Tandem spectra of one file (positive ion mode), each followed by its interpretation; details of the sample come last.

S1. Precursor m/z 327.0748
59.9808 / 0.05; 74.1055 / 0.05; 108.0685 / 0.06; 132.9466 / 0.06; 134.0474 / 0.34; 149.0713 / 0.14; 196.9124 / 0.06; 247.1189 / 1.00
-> Formula candidates: C12H15N4O5S+, score 0.11. Neutral losses: SO3 to 247.1189. RT = 1.4 min

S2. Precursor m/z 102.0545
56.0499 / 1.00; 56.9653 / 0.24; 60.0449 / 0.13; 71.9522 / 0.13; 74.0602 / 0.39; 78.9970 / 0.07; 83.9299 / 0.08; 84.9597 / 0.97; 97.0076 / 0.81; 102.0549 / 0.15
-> C4H8NO2+; most likely C4H7NO2 as [M+H]+. No structure assigned. RT = 1.5 min

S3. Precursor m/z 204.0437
95.0604 / 0.10 C5H7N2+ (loss of CH3NO3S); 122.0712 / 0.10 C6H8N3+ (loss of H2O3S); 124.0870 / 0.03 C6H10N3+ (loss of SO3); 141.8219 / 0.01; 150.9885 / 0.02; 186.9970 / 0.02; 204.0439 / 1.00 C6H10N3O3S+ precursor
-> C6H10N3O3S+; most likely C6H9N3O3S as [M+H]+. No structure assigned. Estimated probability 0.80. RT = 2.4 min.
Candidates for C6H9N3O3S [M+H]+, with the chance of each: (4-amino-2-methylpyrimidin-5-yl)methanesulfonic acid, Cc1ncc(CS(=O)(=O)O)c(N)n1: 0.07; 2,3,5-triaminobenzenesulfonic acid, Nc1cc(N)c(N)c(S(=O)(=O)O)c1: 0.06; 2,4,5-triaminobenzenesulfonic acid, Nc1cc(N)c(S(=O)(=O)O)cc1N: 0.03; O=S(=O)(O)C1Cc2[nH]cnc2CN1 (in silico): 0.03; O=S(=O)(O)CCNc1ncccn1 (in silico): 0.03; none of these: 0.78

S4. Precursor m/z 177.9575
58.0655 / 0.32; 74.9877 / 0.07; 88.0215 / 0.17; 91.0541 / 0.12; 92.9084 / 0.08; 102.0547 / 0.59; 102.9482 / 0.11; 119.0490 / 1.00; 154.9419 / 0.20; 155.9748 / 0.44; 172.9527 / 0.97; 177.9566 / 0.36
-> Unassigned. RT = 2.4 min

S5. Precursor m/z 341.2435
100.8621 / 0.05; 154.1226 / 1.00 C9H16NO+ (loss of C9H17NO3); 171.1490 / 0.56 C9H19N2O+ (loss of C9H14O3); 179.8675 / 0.05
-> Ion formula probably C18H33N2O4+. Estimated probability 0.79. RT = 3.4 min

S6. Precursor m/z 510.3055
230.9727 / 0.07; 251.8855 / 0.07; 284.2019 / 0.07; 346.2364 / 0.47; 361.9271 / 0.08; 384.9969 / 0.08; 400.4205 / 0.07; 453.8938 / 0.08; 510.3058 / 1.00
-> Ion formula probably C27H44NO8+. RT = 3.8 min

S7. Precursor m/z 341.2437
109.1015 / 0.05 C8H13+; 154.1225 / 1.00 C9H16NO+ (loss of C9H17NO3); 171.1494 / 0.64 C9H19N2O+ (loss of C9H14O3); 323.2339 / 0.10 C18H31N2O3+ (loss of H2O)
-> C18H33N2O4+; most likely C18H32N2O4 as [M+H]+. No structure assigned. Estimated probability 0.87. RT = 4.0 min

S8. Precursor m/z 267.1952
51.9904 / 0.05; 71.9960 / 0.06; 81.0699 / 0.09 C6H9+ (loss of C10H18O3); 93.0700 / 0.07 C7H9+ (loss of C9H18O3); 95.0853 / 0.06 C7H11+ (loss of C9H16O3); 107.0848 / 0.09 C8H11+ (loss of C8H16O3); 110.9753 / 0.05; 121.1007 / 0.06 C9H13+ (loss of C7H14O3); 220.8835 / 0.22; 239.2005 / 0.12 C15H27O2+ (loss of CO); 249.1857 / 0.07 C16H25O2+ (loss of H2O); 267.1949 / 1.00 C16H27O3+ precursor
-> Ion formula C16H27O3+; adduct and structure open. Estimated probability 0.95. RT = 5.0 min

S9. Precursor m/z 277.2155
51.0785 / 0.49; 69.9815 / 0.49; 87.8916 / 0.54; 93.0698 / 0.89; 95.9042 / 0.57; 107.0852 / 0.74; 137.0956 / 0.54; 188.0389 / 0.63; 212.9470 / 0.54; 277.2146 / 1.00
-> C18H29O2+; most likely C18H28O2 as [M+H]+. No structure assigned. RT = 5.0 min

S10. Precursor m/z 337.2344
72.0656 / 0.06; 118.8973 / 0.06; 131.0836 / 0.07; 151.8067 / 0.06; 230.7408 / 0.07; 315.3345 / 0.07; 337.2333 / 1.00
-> C18H34NaO4+; most likely C18H34O4 as [M+Na]+. No structure assigned. RT = 5.5 min

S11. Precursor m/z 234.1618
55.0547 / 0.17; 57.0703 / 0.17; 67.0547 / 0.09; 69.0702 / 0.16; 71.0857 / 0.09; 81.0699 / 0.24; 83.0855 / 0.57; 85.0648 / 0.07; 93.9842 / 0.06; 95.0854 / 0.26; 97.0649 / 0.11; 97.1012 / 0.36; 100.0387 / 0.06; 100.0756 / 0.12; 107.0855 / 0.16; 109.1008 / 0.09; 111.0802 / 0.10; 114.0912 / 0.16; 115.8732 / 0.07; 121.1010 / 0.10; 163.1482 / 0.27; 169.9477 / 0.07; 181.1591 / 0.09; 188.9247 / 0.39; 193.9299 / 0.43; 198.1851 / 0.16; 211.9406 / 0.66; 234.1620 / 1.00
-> Neutral losses: HCl to 198.1851. By mass alone: 163.1482 C12H19+, 121.1010 C9H13+, 114.0912 C6H12NO+, 111.0802 C7H11O+, 107.0855 C8H11+, 100.0756 C5H10NO+, 97.1012 C7H13+, 97.0649 C6H9O+, 95.0854 C7H11+, 85.0648 C5H9O+, 83.0855 C6H11+, 81.0699 C6H9+, 71.0857 C5H11+, 69.0702 C5H9+, 67.0547 C5H7+, 57.0703 C4H9+, 55.0547 C4H7+. RT = 5.7 min

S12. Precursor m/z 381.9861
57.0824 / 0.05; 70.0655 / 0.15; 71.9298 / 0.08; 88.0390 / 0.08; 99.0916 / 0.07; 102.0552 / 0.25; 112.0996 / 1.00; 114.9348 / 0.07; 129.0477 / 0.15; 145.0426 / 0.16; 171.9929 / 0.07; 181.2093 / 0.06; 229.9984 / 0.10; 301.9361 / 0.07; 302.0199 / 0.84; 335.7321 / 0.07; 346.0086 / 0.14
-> Neutral losses: HCl to 346.0086, HPO3 to 302.0199. By mass alone: 102.0552 C4H8NO2+, 99.0916 C5H11N2+, 88.0390 C3H6NO2+, 70.0655 C4H8N+. RT = 8.3 min

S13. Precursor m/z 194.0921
58.0656 / 0.28 C3H8N+ (loss of C6H4N2O2); 135.0439 / 1.00 C8H7O2+ (loss of CH5N3); 135.0914 / 0.11 C8H11N2+ (loss of CHNO2); 148.9768 / 0.15; 194.0919 / 0.07 C9H12N3O2+ precursor
-> C9H12N3O2+; most likely C9H11N3O2 as [M+H]+. No structure assigned. Estimated probability 0.72. RT = 11.7 min

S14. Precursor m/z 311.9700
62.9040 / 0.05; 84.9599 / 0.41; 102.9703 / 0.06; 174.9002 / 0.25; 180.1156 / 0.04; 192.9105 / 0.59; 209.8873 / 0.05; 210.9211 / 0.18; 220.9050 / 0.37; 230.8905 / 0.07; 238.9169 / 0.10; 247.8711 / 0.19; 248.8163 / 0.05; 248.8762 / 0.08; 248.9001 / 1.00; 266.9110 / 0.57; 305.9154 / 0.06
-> Likely inorganic or metal-containing ion. Estimated probability 0.80. RT = 12.0 min

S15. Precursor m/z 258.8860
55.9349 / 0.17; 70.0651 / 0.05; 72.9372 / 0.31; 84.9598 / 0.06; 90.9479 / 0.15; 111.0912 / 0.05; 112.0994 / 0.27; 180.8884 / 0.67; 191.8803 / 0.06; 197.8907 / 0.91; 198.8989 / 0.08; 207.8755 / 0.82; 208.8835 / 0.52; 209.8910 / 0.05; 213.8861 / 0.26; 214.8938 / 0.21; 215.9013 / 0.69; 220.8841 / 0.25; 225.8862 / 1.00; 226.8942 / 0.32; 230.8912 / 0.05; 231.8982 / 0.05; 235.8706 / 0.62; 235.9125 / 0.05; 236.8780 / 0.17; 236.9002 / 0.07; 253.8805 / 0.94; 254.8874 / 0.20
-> Likely inorganic or metal-containing ion. Estimated probability 0.80. RT = 12.1 min

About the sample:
Organism or sample type: Rattus norvegicus
MS platform: Q Exactive
Preparation in this study: Plasma extracted with methanol-water (4:1); reverse-phase C18 LC-MS/MS, positive electrospray, Q Exactive.
Extract: methanol-water (4:1)
Material: blood plasma
Treatment: control diet
Latitude and longitude as deposited: 40.10 N, 102.50 W
Light cycle: normal light-dark
Strain: Sprague-Dawley
Method: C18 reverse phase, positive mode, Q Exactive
Time: day 60
Data set: ONR Primary - Rat - plasma
Keywords: GNPS, ONR, sleep, metabolomics
